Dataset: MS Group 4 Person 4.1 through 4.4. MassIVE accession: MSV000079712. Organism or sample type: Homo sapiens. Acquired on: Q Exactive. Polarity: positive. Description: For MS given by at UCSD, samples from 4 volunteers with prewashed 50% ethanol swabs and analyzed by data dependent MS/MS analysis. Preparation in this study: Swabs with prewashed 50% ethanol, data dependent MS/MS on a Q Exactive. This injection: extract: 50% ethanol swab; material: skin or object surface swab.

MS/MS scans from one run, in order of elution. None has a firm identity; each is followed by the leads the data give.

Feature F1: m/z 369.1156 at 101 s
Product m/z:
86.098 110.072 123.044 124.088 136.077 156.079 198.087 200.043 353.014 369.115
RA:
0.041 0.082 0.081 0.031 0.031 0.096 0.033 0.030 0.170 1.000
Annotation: By mass alone: 123.044 C7H7O2+.

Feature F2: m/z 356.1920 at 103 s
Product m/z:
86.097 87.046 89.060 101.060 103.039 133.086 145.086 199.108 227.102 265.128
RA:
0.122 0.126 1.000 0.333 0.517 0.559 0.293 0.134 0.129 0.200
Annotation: Tentative composition C14H30NO9+.
Peak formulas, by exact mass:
- 89.060: C4H9O2+
- 101.060: C5H9O2+
- 103.039: C4H7O3+
- 133.086: C6H13O3+
- 145.086: C7H13O3+
- 265.128: C11H21O7+ loss of C3H9NO2

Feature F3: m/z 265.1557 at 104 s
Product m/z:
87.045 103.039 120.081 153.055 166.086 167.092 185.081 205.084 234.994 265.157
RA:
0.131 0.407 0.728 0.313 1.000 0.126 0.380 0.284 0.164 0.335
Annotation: Likely formula C14H20N2O3 ([M+H]+, ion C14H21N2O3+). This scan alone may not settle the call.
Peak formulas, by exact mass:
- 87.045: C4H7O2+
- 103.039: C4H7O3+
- 120.081: C8H10N+
- 153.055: C8H9O3+
- 166.086: C9H12NO2+ loss of C5H9NO
- 265.157: precursor
